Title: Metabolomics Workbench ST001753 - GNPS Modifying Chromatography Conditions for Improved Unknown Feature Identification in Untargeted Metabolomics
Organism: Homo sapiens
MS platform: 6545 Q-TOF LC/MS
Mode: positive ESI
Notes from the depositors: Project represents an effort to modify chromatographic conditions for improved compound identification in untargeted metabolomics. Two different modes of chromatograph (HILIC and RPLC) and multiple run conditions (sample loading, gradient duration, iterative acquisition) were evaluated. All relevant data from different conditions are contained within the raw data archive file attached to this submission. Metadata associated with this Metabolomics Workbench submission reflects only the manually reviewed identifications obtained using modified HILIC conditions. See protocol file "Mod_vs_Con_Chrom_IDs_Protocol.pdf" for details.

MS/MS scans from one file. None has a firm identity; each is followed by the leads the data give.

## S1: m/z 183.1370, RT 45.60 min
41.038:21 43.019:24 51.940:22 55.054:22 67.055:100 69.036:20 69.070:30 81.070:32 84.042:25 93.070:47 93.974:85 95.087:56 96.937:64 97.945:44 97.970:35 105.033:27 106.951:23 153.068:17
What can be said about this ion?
Best ion formula, uncertain: C11H19O2+. Much of the strong signal is not assigned to this ion.

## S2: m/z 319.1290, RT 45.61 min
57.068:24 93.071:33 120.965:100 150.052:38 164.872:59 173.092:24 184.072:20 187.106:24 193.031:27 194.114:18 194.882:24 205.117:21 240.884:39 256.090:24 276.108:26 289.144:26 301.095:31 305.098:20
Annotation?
By mass alone: 93.071 C7H9+.

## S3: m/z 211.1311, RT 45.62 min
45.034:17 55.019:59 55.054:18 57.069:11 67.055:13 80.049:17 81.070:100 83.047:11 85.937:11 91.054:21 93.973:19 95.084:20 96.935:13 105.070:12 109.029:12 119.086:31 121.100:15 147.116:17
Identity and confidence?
Neutral losses: CH2O2 + H2O to 147.116. By mass alone: 119.086 C9H11+, 105.070 C8H9+, 91.054 C7H7+, 81.070 C6H9+, 57.069 C4H9+, 55.054 C4H7+, 45.034 C2H5O+.

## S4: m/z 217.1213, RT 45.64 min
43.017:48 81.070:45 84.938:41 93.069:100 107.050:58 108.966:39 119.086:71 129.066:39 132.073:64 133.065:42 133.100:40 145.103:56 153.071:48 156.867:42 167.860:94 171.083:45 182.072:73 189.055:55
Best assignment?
By mass alone: 119.086 C9H11+, 93.069 C7H9+, 81.070 C6H9+, 43.017 C2H3O+.

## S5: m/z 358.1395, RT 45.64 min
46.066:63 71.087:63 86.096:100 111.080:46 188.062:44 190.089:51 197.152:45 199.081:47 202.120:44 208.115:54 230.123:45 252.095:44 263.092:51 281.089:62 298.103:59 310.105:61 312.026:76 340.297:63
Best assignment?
By mass alone: 86.096 C5H12N+, 71.087 C5H11+, 46.066 C2H8N+.

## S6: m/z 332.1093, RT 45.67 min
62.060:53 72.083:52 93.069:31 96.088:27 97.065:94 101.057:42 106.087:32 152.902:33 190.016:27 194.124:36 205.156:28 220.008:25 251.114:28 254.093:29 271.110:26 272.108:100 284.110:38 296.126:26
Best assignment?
By mass alone: 97.065 C6H9O+, 62.060 C2H8NO+.

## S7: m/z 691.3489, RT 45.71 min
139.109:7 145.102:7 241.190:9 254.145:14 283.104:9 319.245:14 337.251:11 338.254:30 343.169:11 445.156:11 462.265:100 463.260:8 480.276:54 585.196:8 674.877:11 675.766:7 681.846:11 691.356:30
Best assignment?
By mass alone: 145.102 C11H13+.

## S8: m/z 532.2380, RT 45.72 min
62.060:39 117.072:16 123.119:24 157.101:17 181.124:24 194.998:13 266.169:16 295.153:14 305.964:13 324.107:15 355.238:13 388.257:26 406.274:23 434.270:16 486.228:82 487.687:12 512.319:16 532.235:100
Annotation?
By mass alone: 157.101 C12H13+, 62.060 C2H8NO+.

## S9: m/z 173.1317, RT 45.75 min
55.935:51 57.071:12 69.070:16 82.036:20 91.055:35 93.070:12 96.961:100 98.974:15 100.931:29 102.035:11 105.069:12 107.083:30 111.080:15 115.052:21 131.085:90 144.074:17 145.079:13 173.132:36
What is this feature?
Best ion formula, uncertain: C13H17+. The call may need more than this one scan. Much of the strong signal is not assigned to this ion.

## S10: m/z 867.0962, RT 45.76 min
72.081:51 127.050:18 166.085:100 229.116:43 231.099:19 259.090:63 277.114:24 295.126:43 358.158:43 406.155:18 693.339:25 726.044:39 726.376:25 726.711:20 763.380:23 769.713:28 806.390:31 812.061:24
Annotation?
By mass alone: 72.081 C4H10N+.

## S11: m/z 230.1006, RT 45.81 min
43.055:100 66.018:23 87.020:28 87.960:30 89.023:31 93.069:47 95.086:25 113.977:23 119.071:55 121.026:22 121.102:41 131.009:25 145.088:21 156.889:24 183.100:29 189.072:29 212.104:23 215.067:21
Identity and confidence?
By mass alone: 89.023 C3H5O3+, 43.055 C3H7+.

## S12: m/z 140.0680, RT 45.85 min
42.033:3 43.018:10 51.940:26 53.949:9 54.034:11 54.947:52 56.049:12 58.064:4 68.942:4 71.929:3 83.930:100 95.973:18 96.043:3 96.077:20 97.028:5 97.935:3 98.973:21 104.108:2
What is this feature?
Reads as inorganic or metal-containing ion. (p = 0.80)

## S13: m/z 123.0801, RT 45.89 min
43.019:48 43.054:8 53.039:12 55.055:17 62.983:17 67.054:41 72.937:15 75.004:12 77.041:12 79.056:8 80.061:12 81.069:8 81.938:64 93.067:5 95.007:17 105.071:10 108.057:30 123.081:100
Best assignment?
Best ion formula, uncertain: C8H11O+. The call may need more than this one scan.

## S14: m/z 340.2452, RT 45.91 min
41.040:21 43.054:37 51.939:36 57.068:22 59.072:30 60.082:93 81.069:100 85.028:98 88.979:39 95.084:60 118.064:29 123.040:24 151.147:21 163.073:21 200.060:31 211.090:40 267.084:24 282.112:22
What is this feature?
By mass alone: 151.147 C11H19+, 85.028 C4H5O2+, 60.082 C3H10N+, 43.054 C3H7+.

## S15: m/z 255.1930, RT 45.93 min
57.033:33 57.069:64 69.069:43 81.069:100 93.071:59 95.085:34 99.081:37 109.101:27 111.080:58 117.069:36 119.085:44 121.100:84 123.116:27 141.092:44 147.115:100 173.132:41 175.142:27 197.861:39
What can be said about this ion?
By mass alone: 69.069 C5H9+, 57.069 C4H9+, 57.033 C3H5O+.

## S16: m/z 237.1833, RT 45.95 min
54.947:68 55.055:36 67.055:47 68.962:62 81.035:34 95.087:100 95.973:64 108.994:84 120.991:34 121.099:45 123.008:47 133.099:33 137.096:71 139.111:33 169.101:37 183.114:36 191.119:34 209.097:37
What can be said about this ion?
Best ion formula, uncertain: C15H25O2+. The call may need more than this one scan. Much of the strong signal is not assigned to this ion.

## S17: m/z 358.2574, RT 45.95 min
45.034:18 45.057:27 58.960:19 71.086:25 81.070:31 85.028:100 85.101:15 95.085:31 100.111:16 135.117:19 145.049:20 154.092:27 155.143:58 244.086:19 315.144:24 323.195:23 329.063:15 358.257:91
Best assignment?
By mass alone: 155.143 C10H19O+, 135.117 C10H15+, 100.111 C6H14N+, 95.085 C7H11+, 85.101 C6H13+, 85.028 C4H5O2+, 81.070 C6H9+, 71.086 C5H11+, 45.034 C2H5O+. Candidate ion formulas, none certain: C19H36NO5+ (68% of fragment height).

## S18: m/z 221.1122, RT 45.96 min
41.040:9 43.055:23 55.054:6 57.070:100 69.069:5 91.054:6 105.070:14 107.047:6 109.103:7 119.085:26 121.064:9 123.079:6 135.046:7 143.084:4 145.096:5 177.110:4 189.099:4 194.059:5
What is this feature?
By mass alone: 145.096 C6H13N2O2+, 119.085 C9H11+, 105.070 C8H9+, 91.054 C7H7+, 57.070 C4H9+, 55.054 C4H7+, 43.055 C3H7+, 41.040 C3H5+. Candidate ion formulas, none certain: C8H17N2O5+ (59% of fragment height).

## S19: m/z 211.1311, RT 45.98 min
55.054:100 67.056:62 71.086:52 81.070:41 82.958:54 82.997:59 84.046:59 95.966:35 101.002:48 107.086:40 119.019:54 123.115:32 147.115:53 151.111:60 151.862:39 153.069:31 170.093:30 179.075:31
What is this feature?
Neutral losses: CH2O2 + H2O to 147.115. By mass alone: 81.070 C6H9+, 71.086 C5H11+, 55.054 C4H7+.

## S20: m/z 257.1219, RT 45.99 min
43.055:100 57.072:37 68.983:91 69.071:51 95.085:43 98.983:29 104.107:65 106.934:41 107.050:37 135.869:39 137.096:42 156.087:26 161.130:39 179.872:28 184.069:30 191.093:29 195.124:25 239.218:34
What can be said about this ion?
By mass alone: 107.050 C7H7O+, 104.107 C5H14NO+, 95.085 C7H11+, 69.071 C5H9+, 43.055 C3H7+.

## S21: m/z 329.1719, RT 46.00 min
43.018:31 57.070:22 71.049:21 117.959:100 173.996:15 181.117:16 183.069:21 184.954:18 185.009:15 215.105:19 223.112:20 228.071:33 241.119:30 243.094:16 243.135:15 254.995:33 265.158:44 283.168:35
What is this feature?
By mass alone: 57.070 C4H9+, 43.018 C2H3O+.

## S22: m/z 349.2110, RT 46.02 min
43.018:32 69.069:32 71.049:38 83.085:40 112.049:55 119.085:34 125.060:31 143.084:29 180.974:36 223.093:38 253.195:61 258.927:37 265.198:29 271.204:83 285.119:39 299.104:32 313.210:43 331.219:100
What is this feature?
By mass alone: 119.085 C9H11+, 83.085 C6H11+, 69.069 C5H9+, 43.018 C2H3O+.

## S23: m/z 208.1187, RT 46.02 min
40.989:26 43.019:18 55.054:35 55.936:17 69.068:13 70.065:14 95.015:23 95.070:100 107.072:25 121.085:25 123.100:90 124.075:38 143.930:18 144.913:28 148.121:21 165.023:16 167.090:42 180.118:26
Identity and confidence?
By mass alone: 121.085 C5H13O3+, 70.065 C4H8N+, 55.054 C4H7+, 43.019 C2H3O+.

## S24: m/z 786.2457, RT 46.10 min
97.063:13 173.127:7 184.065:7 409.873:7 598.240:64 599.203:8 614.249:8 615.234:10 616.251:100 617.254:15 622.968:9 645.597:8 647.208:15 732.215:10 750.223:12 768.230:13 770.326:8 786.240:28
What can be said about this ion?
Neutral losses: H2O to 768.230, 2 H2O to 750.223.

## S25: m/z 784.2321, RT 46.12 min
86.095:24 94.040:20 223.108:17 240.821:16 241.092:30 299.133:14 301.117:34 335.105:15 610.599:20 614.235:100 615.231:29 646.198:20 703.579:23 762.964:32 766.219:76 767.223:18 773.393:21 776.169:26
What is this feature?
Neutral losses: H2O to 766.219.
